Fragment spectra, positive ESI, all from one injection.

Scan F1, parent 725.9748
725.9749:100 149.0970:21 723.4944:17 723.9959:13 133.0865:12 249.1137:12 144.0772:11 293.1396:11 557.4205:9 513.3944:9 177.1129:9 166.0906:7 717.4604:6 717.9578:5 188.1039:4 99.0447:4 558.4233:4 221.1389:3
By mass alone: 149.0970 C10H13O+, 133.0865 C6H13O3+, 99.0447 C5H7O2+. Possible markers: 133.0865 (polyethylene glycol unit). RT = 12.2 min

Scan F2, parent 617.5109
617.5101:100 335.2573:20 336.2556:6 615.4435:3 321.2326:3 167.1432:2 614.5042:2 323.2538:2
Tentative formulas, best first: C34H69N2O7+, score 0.37. RT = 11.2 min

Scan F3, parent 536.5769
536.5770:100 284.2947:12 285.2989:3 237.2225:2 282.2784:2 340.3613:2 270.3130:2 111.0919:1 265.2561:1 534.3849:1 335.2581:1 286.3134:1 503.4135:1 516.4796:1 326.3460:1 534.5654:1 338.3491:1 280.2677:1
Tentative composition C36H74NO+. This scan alone may not settle the call. Estimated probability 0.87. RT = 12.2 min.
Ranked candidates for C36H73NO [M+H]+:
N-octadecyloctadecanamide, CCCCCCCCCCCCCCCCCCNC(=O)CCCCCCCCCCCCCCCCC (33%)
16-methyl-N-(16-methylheptadecyl)heptadecanamide, CC(C)CCCCCCCCCCCCCCCNC(=O)CCCCCCCCCCCCCCC(C)C (16%)
something else (51%)
Fragment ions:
237.2225 C16H29O+
282.2784 C18H36NO+
284.2947 C18H38NO+
536.5770 precursor

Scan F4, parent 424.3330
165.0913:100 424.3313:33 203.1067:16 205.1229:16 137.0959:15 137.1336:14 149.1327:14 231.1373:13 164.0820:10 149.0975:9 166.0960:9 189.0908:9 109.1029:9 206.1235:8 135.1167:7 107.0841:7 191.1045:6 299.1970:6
By mass alone: 149.1327 C11H17+, 137.1336 C10H17+, 135.1167 C10H15+. RT = 11.6 min

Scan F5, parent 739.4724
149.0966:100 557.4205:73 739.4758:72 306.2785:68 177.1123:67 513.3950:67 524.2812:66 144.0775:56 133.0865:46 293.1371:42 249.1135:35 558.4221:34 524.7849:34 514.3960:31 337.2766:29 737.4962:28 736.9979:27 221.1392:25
By mass alone: 149.0966 C10H13O+, 133.0865 C6H13O3+. Possible markers: 133.0865 (polyethylene glycol unit). RT = 12.2 min

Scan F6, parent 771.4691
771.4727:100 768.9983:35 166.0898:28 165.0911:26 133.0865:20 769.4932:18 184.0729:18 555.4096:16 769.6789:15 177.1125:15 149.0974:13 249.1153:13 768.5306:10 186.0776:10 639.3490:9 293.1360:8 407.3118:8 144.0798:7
By mass alone: 149.0974 C10H13O+, 133.0865 C6H13O3+. Possible markers: 133.0865 (polyethylene glycol unit). RT = 11.5 min

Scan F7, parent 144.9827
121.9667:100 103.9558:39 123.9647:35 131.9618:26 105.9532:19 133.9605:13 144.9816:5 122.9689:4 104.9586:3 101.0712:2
Likely inorganic or metal-containing ion. Estimated probability 0.80. RT = 11.2 min

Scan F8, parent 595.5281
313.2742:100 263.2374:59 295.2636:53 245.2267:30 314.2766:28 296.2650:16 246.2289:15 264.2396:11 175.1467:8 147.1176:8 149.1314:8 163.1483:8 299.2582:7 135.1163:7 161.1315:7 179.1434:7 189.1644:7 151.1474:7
Likely formula C37H70O5 ([M+H]+, ion C37H71O5+). Likely class: Fatty Acyls. Estimated probability 0.82. RT = 11.4 min.
Fragment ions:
135.1163 C10H15+
147.1176 C11H15+
151.1474 C11H19+
161.1315 C12H17+
163.1483 C12H19+
179.1434 C12H19O+
189.1644 C14H21+
245.2267 C18H29+
263.2374 C18H31O+
295.2636 C19H35O2+
299.2582 C18H35O3+
313.2742 C19H37O3+

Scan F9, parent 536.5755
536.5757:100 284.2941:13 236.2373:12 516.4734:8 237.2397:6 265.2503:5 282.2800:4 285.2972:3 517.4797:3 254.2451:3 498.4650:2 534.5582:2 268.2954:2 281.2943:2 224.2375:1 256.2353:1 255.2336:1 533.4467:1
Likely formula C36H73NO ([M+H]+, ion C36H74NO+). RT = 12.1 min

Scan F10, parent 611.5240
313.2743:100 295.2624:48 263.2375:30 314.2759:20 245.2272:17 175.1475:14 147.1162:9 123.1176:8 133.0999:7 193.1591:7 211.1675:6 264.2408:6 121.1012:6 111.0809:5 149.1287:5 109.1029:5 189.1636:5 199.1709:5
Likely formula C37H70O6 ([M+H]+, ion C37H71O6+). This ion alone may not settle the call. Estimated probability 0.86. RT = 11.7 min.
Fragment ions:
111.0809 C7H11O+
121.1012 C9H13+
123.1176 C9H15+
147.1162 C11H15+
175.1475 C13H19+
189.1636 C14H21+
193.1591 C13H21O+
245.2272 C18H29+
263.2375 C18H31O+
295.2624 C19H35O2+
313.2743 C19H37O3+

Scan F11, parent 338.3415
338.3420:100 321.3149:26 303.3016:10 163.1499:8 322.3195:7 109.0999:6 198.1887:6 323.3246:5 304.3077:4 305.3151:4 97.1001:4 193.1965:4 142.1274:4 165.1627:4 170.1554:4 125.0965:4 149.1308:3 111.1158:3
Ion formula C22H44NO+; adduct and structure open. This scan alone may not settle the call. RT = 11.2 min

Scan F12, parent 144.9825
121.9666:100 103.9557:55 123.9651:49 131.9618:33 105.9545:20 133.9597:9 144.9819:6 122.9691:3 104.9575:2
Likely inorganic or metal-containing ion. Estimated probability 0.80. RT = 11.7 min

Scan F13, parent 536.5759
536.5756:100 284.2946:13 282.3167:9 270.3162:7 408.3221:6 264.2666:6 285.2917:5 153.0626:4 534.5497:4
Likely formula C36H73NO ([M+H]+, ion C36H74NO+). Estimated probability 0.73. RT = 11.5 min.
Ranked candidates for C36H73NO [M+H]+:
N-octadecyloctadecanamide, CCCCCCCCCCCCCCCCCCNC(=O)CCCCCCCCCCCCCCCCC (42%)
16-methyl-N-(16-methylheptadecyl)heptadecanamide, CC(C)CCCCCCCCCCCCCCCNC(=O)CCCCCCCCCCCCCCC(C)C (17%)
something else (41%)
Fragment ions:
270.3162 C18H40N+
282.3167 C19H40N+
284.2946 C18H38NO+
536.5756 precursor

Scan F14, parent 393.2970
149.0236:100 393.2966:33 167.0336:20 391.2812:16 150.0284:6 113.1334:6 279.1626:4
Likely formula C22H42O4 ([M+Na]+, ion C22H42NaO4+). RT = 11.2 min

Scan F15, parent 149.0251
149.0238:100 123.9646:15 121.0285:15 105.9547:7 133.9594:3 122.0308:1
Likely inorganic or metal-containing ion. Estimated probability 0.80. RT = 11.2 min

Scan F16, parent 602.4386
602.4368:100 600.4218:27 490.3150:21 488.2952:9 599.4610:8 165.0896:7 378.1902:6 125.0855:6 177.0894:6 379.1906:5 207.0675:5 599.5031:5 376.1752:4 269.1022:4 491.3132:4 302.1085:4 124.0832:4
Tentative composition C34H61NNaO6+. This scan alone may not settle the call. RT = 11.9 min

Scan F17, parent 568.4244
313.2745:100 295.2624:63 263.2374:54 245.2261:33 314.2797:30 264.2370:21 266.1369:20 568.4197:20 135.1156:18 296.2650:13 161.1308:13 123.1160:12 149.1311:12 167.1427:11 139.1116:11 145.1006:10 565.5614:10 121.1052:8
No confident match or formula. RT = 11.2 min

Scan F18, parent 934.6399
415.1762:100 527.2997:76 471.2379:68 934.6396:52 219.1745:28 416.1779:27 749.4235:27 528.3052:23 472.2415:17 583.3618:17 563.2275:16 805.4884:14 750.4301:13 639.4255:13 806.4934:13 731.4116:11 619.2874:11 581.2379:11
Tentatively CC(C)(C)c1cc(CCC(=O)OCC(CO)(COC(=O)CCc2cc(C(C)(C)C)c(O)c(C(C)(C)C)c2)COC(=O)CCc2cc(C(C)(C)C)c(O)c(C(C)(C)C)c2)cc(C(C)(C)C)c1O or a related isomer (C56H84O10, [M+NH4]+). This ion alone may not settle the call. Estimated probability 0.51. RT = 11.7 min.
Fragment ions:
219.1745 C15H23O+
415.1762 C23H27O7+
471.2379 C27H35O7+
527.2997 C31H43O7+
581.2379 C32H37O10+
583.3618 C35H51O7+
639.4255 C39H59O7+
749.4235 C44H61O10+ (loss of C12H27N)
750.4301 C44H62O10+•
805.4884 C48H69O10+ (loss of C8H19N)
806.4934 C48H70O10+•
934.6396 precursor

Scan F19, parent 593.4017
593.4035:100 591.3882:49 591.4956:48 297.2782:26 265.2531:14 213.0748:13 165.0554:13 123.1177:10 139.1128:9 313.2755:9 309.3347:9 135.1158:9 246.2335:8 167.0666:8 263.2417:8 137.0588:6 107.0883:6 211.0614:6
By mass alone: 139.1128 C9H15O+, 123.1177 C9H15+. RT = 11.6 min

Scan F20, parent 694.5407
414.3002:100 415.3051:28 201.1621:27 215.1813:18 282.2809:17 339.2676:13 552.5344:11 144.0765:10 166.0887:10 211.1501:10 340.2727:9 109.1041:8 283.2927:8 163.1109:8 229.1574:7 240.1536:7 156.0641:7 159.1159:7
Tentative composition C44H72NO5+. This scan alone may not settle the call. Estimated probability 0.75. RT = 11.9 min.
Fragment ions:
159.1159 C12H15+
163.1109 C11H15O+
229.1574 C16H21O+
282.2809 C18H36NO+
339.2676 C24H35O+
414.3002 C26H40NO3+

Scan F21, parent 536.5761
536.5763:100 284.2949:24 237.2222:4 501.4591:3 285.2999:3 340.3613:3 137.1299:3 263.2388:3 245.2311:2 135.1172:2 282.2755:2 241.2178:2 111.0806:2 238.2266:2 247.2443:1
Tentative composition C36H74NO+. This scan alone may not settle the call. Estimated probability 0.87. RT = 12.2 min.
Ranked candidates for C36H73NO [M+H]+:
N-octadecyloctadecanamide, CCCCCCCCCCCCCCCCCCNC(=O)CCCCCCCCCCCCCCCCC (33%)
16-methyl-N-(16-methylheptadecyl)heptadecanamide, CC(C)CCCCCCCCCCCCCCCNC(=O)CCCCCCCCCCCCCCC(C)C (16%)
something else (51%)
Fragment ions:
111.0806 C7H11O+
135.1172 C10H15+
237.2222 C16H29O+
284.2949 C18H38NO+
536.5763 precursor

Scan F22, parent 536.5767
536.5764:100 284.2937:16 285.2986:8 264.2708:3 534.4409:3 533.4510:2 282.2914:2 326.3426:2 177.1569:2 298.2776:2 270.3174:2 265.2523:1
Tentatively N-octadecyloctadecanamide, CCCCCCCCCCCCCCCCCCNC(=O)CCCCCCCCCCCCCCCCC or a related isomer (C36H73NO, [M+H]+). Likely class: Fatty Acyls. Estimated probability 0.61. RT = 12.1 min.
Ranked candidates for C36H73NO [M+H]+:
N-octadecyloctadecanamide, CCCCCCCCCCCCCCCCCCNC(=O)CCCCCCCCCCCCCCCCC (61%)
16-methyl-N-(16-methylheptadecyl)heptadecanamide, CC(C)CCCCCCCCCCCCCCCNC(=O)CCCCCCCCCCCCCCC(C)C (8%)
N-(2-ethylhexadecyl)octadecanamide, CCCCCCCCCCCCCCCCCC(=O)NCC(CC)CCCCCCCCCCCCCC (5%)
something else (26%)
Fragment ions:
265.2523 C18H33O+
270.3174 C18H40N+
284.2937 C18H38NO+
326.3426 C21H44NO+
536.5764 precursor

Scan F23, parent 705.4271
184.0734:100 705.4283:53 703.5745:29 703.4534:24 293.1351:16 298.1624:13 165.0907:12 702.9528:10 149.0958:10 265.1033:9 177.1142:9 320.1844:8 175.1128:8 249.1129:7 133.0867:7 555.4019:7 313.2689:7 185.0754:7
By mass alone: 133.0867 C6H13O3+. RT = 11.6 min

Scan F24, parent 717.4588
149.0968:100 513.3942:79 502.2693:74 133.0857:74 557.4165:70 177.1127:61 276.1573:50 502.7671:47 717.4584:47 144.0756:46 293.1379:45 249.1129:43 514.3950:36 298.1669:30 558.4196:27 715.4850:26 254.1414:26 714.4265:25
By mass alone: 149.0968 C10H13O+. RT = 12.2 min

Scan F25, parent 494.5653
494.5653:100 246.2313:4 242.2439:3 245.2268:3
Tentative composition C34H72N+. This scan alone may not settle the call. RT = 11.5 min

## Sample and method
Organism or sample type: Homo sapiens
MS platform: maXis
Study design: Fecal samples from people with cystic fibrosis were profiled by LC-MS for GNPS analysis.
Clinical group: cystic fibrosis
Material: feces
Dataset: CF Fecal study
Keywords: cystic fibrosis, fecal
